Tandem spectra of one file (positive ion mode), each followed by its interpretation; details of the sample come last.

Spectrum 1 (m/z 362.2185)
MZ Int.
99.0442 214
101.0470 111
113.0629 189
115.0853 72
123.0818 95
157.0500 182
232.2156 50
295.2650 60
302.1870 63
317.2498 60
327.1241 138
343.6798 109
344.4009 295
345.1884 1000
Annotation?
Ion formula C17H32NO7+; adduct and structure open. This scan alone may not settle the call. Observed at 6.3 min.

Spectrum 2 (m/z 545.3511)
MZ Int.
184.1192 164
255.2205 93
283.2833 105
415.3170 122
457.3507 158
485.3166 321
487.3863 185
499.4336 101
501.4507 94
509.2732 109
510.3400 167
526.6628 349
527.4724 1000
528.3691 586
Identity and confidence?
Ion formula probably C31H50N2O4P+. This ion alone may not settle the call. Observed at 6.2 min.

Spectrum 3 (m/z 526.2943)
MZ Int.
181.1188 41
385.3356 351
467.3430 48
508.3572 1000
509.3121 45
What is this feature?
Ion formula C27H45NO7P+; adduct and structure open. This scan alone may not settle the call. Observed at 6.7 min.

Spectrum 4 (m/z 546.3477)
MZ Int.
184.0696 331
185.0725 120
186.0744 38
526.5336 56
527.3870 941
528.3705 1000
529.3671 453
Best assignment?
Ion formula probably C28H51NO7P+. What was isolated is the M+2 isotope of that ion. Observed at 6.8 min.

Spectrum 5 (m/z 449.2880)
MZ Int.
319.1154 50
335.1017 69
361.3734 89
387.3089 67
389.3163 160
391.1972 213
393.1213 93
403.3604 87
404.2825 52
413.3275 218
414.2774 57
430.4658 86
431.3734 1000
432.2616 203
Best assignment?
Ion formula C24H42NaO6+; adduct and structure open. This ion alone may not settle the call. Observed at 6.3 min.

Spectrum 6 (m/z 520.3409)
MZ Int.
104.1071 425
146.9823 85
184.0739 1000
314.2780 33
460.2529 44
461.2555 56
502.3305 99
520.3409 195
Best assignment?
Likely formula C26H50NO7P ([M+H]+, ion C26H51NO7P+). Observed at 7.2 min.
Assigned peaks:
- m/z 520.3409 C26H51NO7P+ precursor
- m/z 502.3305 C26H49NO6P+
- m/z 184.0739 C5H15NO4P+
- m/z 104.1071 C5H14NO+

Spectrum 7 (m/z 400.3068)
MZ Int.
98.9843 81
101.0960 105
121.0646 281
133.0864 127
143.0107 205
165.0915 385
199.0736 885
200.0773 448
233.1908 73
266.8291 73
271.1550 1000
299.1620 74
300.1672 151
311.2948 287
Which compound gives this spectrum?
[M+NH4]+ of C22H38O5, probably Triton X-45(n=4), CC(C)(C)CC(C)(C)c1ccc(OCCOCCOCCOCCO)cc1. Observed at 6.2 min.
Assigned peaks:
- m/z 311.2948 C20H39O2+
- m/z 271.1550 C14H23O5+ from *c1ccc(OCCOCCOCCOCCO)cc1
- m/z 165.0915 C10H13O2+
- m/z 121.0646 C8H9O+
- m/z 101.0960 C6H13O+
Ranked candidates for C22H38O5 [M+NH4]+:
- Triton X-45(n=4), CC(C)(C)CC(C)(C)c1ccc(OCCOCCOCCOCCO)cc1, p=0.71
- none of these, p=0.29

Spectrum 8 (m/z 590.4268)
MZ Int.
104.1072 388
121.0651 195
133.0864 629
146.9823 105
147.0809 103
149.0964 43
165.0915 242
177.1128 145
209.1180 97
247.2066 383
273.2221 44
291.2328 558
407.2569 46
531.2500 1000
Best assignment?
Ion formula C31H60NO9+; adduct and structure open. Observed at 6.6 min.
Assigned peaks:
- m/z 291.2328 C19H31O2+
- m/z 273.2221 C19H29O+
- m/z 247.2066 C17H27O+
- m/z 209.1180 C12H17O3+
- m/z 165.0915 C10H13O2+
- m/z 149.0964 C10H13O+
- m/z 147.0809 C10H11O+
- m/z 121.0651 C8H9O+

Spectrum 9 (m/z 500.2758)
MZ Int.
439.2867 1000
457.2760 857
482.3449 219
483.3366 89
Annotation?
Ion formula C23H44NNaO7P+; adduct and structure open. This scan alone may not settle the call. Observed at 7.1 min.

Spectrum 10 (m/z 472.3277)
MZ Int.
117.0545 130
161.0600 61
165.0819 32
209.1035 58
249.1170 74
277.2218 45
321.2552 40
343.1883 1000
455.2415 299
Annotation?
Ion formula C25H46NO7+; adduct and structure open. This scan alone may not settle the call. Much of the strong signal is not assigned to this ion. Observed at 6.6 min.

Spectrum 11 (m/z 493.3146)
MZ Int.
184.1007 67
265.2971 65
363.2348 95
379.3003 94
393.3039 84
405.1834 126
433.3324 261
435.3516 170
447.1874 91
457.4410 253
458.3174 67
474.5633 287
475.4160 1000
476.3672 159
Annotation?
Ion formula C26H46NaO7+; adduct and structure open. This ion alone may not settle the call. Observed at 6.2 min.

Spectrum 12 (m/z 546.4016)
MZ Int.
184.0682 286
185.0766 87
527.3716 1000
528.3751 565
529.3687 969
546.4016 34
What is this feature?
Ion formula C29H56NO8+; adduct and structure open. This scan alone may not settle the call. Much of the strong signal is not assigned to this ion. Observed at 6.7 min.

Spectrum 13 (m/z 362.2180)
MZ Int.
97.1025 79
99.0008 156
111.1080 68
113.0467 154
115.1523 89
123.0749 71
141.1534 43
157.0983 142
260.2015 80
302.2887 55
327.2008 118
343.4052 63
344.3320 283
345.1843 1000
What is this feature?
Ion formula C17H32NO7+; adduct and structure open. This scan alone may not settle the call. Observed at 7.1 min.

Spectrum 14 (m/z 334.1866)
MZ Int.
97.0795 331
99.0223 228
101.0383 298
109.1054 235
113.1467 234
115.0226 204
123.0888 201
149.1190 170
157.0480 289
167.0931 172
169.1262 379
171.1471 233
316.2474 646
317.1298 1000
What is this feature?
Ion formula C15H28NO7+; adduct and structure open. This scan alone may not settle the call. Observed at 6.2 min.

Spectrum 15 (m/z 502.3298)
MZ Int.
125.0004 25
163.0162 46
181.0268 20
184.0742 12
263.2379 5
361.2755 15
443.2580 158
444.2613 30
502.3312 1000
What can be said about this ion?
Ion formula probably C26H49NO6P+. Observed at 6.9 min.
Assigned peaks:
- m/z 502.3312 C26H49NO6P+ precursor
- m/z 443.2580 C23H40O6P+
- m/z 361.2755 C23H37O3+
- m/z 184.0742 C5H15NO4P+
- m/z 181.0268 C5H10O5P+
- m/z 163.0162 C5H8O4P+
- m/z 125.0004 C2H6O4P+

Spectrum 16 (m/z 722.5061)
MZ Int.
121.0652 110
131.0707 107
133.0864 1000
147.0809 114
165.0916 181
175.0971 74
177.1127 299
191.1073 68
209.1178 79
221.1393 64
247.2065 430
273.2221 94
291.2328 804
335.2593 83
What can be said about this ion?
Tentatively CCCCCCCCCc1ccc(OCCOCCOCCOCCOCCOCCOCCOCCOCCOCCOCCO)cc1 or a related isomer (C37H68O12, [M+NH4]+). Observed at 6.4 min.
Assigned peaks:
- m/z 335.2593 C21H35O3+
- m/z 291.2328 C19H31O2+
- m/z 273.2221 C19H29O+
- m/z 247.2065 C17H27O+
- m/z 221.1393 C10H21O5+
- m/z 209.1178 C12H17O3+
- m/z 191.1073 C12H15O2+
- m/z 177.1127 C8H17O4+
- m/z 175.0971 C8H15O4+
- m/z 165.0916 C10H13O2+
- m/z 147.0809 C10H11O+
- m/z 133.0864 C6H13O3+
- m/z 131.0707 C6H11O3+
- m/z 121.0652 C8H9O+
Ranked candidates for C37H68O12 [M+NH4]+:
- CCCCCCCCCc1ccc(OCCOCCOCCOCCOCCOCCOCCOCCOCCOCCOCCO)cc1, p=0.39
- CCCCCCC(C)(C)c1ccc(OCCOCCOCCOCCOCCOCCOCCOCCOCCOCCOCCO)cc1, p=0.05
- CCC(C)CCC(CC)c1ccc(OCCOCCOCCOCCOCCOCCOCCOCCOCCOCCOCCO)cc1, p=0.05
- CCCCCC(C)(CC)c1ccc(OCCOCCOCCOCCOCCOCCOCCOCCOCCOCCOCCO)cc1, p=0.04
- none of these, p=0.47

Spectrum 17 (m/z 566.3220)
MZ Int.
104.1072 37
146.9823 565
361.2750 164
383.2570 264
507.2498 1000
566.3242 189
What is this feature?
Likely the lipid LPC 20:4 (C28H50NO7P, [M+Na]+). Observed at 6.6 min.
Assigned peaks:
- m/z 566.3242 C28H50NNaO7P+ precursor
- m/z 507.2498 C25H41NaO7P+
- m/z 361.2750 C23H37O3+
- m/z 146.9823 C2H5NaO4P+

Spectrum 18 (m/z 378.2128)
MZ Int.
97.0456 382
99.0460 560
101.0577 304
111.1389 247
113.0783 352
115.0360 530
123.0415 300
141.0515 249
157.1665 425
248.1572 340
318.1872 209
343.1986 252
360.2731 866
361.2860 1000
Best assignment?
Ion formula probably C17H32NO8+. This scan alone may not settle the call. Much of the strong signal is not assigned to this ion. Observed at 7.0 min.

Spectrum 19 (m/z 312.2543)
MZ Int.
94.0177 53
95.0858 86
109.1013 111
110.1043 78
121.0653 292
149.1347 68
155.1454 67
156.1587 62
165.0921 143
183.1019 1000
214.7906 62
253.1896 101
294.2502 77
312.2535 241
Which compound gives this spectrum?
[M+NH4]+ of C18H30O3, probably NP-40, CC(C)(C)CC(C)(C)c1ccc(OCCOCCO)cc1. Observed at 6.6 min.
Assigned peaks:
- m/z 312.2535 C18H34NO3+ precursor
- m/z 183.1019 C10H15O3+ from *c1ccc(OCCOCCO)cc1
- m/z 165.0921 C10H13O2+
- m/z 121.0653 C8H9O+
- m/z 109.1013 C8H13+
- m/z 95.0858 C7H11+
Ranked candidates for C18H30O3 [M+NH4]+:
- NP-40, CC(C)(C)CC(C)(C)c1ccc(OCCOCCO)cc1, p=0.72
- none of these, p=0.28

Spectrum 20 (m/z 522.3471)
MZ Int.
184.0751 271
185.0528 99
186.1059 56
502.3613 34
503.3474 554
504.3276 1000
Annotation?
Ion formula C26H51NO7P+; adduct and structure open. What was isolated is the M+2 isotope of that ion. Observed at 6.8 min.

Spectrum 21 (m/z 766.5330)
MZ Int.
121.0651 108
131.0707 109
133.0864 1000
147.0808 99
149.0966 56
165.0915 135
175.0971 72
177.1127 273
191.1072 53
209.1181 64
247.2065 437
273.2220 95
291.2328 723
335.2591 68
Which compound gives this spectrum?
Tentatively CCCCCCCCCc1ccc(OCCOCCOCCOCCOCCOCCOCCOCCOCCOCCOCCOCCO)cc1 or a related isomer (C39H72O13, [M+NH4]+). Observed at 6.3 min.
Assigned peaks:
- m/z 335.2591 C21H35O3+
- m/z 291.2328 C19H31O2+
- m/z 273.2220 C19H29O+
- m/z 247.2065 C17H27O+
- m/z 209.1181 C12H17O3+
- m/z 191.1072 C12H15O2+
- m/z 177.1127 C8H17O4+
- m/z 175.0971 C8H15O4+
- m/z 165.0915 C10H13O2+
- m/z 149.0966 C10H13O+
- m/z 147.0808 C10H11O+
- m/z 133.0864 C6H13O3+
- m/z 131.0707 C6H11O3+
- m/z 121.0651 C8H9O+
Ranked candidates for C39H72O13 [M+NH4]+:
- CCCCCCCCCc1ccc(OCCOCCOCCOCCOCCOCCOCCOCCOCCOCCOCCOCCO)cc1, p=0.36
- CCC(C)CCC(CC)c1ccc(OCCOCCOCCOCCOCCOCCOCCOCCOCCOCCOCCOCCO)cc1, p=0.04
- CCCCCCC(C)(C)c1ccc(OCCOCCOCCOCCOCCOCCOCCOCCOCCOCCOCCOCCO)cc1, p=0.03
- none of these, p=0.57

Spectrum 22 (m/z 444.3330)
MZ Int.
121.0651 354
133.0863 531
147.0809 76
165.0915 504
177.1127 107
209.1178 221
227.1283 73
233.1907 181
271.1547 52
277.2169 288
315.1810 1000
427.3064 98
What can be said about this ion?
[M+NH4]+ of C24H42O6, probably CC(C)(C)CC(C)(C)c1ccc(OCCOCCOCCOCCOCCO)cc1. Observed at 6.3 min.
Assigned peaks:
- m/z 427.3064 C24H43O6+
- m/z 315.1810 C16H27O6+ from *c1ccc(OCCOCCOCCOCCOCCO)cc1
- m/z 271.1547 C14H23O5+
- m/z 233.1907 C16H25O+ from *CCOc1ccc(C(C)(C)CC(C)(C)C)cc1
- m/z 227.1283 C12H19O4+
- m/z 209.1178 C12H17O3+
- m/z 165.0915 C10H13O2+
- m/z 147.0809 C10H11O+
- m/z 121.0651 C8H9O+
Ranked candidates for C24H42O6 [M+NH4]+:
- CC(C)(C)CC(C)(C)c1ccc(OCCOCCOCCOCCOCCO)cc1, p=0.71
- CCCCCC(C)(C)c1ccc(OCCOCCOCCOCCOCCO)cc1, p=0.04
- none of these, p=0.25

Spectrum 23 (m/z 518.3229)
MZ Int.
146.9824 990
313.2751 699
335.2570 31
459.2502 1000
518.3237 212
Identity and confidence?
A weak lead: LPC 16:0, C24H50NO7P, [M+Na]+. Observed at 7.2 min.
Assigned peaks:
- m/z 518.3237 C24H50NNaO7P+ precursor
- m/z 459.2502 C21H41NaO7P+
- m/z 313.2751 C19H37O3+
- m/z 146.9824 C2H5NaO4P+

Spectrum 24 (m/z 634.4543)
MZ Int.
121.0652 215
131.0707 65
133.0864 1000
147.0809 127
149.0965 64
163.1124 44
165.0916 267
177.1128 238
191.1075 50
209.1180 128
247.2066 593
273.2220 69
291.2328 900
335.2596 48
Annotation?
[M+NH4]+ of C33H60O10; best candidate, uncertain: Nonoxynol-9, CCCCCCCCCc1ccc(OCCOCCOCCOCCOCCOCCOCCOCCOCCO)cc1. Observed at 6.5 min.
Assigned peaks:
- m/z 335.2596 C21H35O3+
- m/z 291.2328 C19H31O2+
- m/z 273.2220 C19H29O+
- m/z 247.2066 C17H27O+
- m/z 209.1180 C12H17O3+
- m/z 191.1075 C12H15O2+
- m/z 177.1128 C8H17O4+
- m/z 165.0916 C10H13O2+
- m/z 163.1124 C11H15O+
- m/z 149.0965 C10H13O+
- m/z 147.0809 C10H11O+
- m/z 133.0864 C6H13O3+
- m/z 131.0707 C6H11O3+
- m/z 121.0652 C8H9O+
Ranked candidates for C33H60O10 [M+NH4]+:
- Nonoxynol-9, CCCCCCCCCc1ccc(OCCOCCOCCOCCOCCOCCOCCOCCOCCO)cc1, p=0.52
- CCC(C)CCC(CC)c1ccc(OCCOCCOCCOCCOCCOCCOCCOCCOCCO)cc1, p=0.07
- CCC(C)CC(C)(CC)c1ccc(OCCOCCOCCOCCOCCOCCOCCOCCOCCO)cc1, p=0.06
- CCCCCCC(C)(C)c1ccc(OCCOCCOCCOCCOCCOCCOCCOCCOCCO)cc1, p=0.05
- none of these, p=0.30

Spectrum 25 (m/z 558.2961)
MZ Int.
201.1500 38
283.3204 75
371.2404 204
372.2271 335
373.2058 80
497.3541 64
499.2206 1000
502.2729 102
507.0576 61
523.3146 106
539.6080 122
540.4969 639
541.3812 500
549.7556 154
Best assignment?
Ion formula C26H50KNO7P+; adduct and structure open. This ion alone may not settle the call. Observed at 7.0 min.

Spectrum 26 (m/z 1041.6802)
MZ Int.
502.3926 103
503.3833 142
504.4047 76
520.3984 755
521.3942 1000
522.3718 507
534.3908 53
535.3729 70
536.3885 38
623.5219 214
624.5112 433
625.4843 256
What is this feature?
Ion formula probably C52H101N2O14P2+. What was isolated is the M+2 isotope of that ion. Observed at 6.9 min.

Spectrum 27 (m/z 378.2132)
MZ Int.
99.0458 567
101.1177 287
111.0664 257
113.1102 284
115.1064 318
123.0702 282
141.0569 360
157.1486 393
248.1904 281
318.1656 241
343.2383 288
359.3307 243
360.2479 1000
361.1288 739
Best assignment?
Small ions: 111.0664 C4H7N4+. No confident formula. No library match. Observed at 6.2 min.

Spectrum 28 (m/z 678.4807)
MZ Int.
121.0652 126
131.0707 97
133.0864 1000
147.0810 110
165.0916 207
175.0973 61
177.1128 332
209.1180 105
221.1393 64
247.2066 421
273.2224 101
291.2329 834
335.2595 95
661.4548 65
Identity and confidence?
Tentatively CCCCCCCCCc1ccc(OCCOCCOCCOCCOCCOCCOCCOCCOCCOCCO)cc1 or a related isomer (C35H64O11, [M+NH4]+). Observed at 6.4 min.
Assigned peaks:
- m/z 661.4548 C35H65O11+
- m/z 335.2595 C21H35O3+
- m/z 291.2329 C19H31O2+
- m/z 273.2224 C19H29O+
- m/z 247.2066 C17H27O+
- m/z 221.1393 C10H21O5+
- m/z 209.1180 C12H17O3+
- m/z 177.1128 C8H17O4+
- m/z 175.0973 C8H15O4+
- m/z 165.0916 C10H13O2+
- m/z 147.0810 C10H11O+
- m/z 133.0864 C6H13O3+
- m/z 131.0707 C6H11O3+
- m/z 121.0652 C8H9O+
Ranked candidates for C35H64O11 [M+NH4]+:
- CCCCCCCCCc1ccc(OCCOCCOCCOCCOCCOCCOCCOCCOCCOCCO)cc1, p=0.34
- CC(C)CC(C)CC(C)c1ccc(OCCOCCOCCOCCOCCOCCOCCOCCOCCOCCO)cc1, p=0.06
- CCC(C)CCC(CC)c1ccc(OCCOCCOCCOCCOCCOCCOCCOCCOCCOCCO)cc1, p=0.06
- CCCCCCC(C)(C)c1ccc(OCCOCCOCCOCCOCCOCCOCCOCCOCCOCCO)cc1, p=0.04
- CC(C)CCCCCCc1ccc(OCCOCCOCCOCCOCCOCCOCCOCCOCCOCCO)cc1, p=0.03
- none of these, p=0.47

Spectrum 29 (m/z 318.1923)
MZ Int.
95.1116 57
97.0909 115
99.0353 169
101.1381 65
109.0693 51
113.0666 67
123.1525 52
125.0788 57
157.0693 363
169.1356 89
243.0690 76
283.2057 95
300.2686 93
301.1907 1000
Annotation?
Ion formula C15H28NO6+; adduct and structure open. This scan alone may not settle the call. Observed at 7.1 min.

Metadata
Mass spectrometer: LTQ Velos ETD
Sample: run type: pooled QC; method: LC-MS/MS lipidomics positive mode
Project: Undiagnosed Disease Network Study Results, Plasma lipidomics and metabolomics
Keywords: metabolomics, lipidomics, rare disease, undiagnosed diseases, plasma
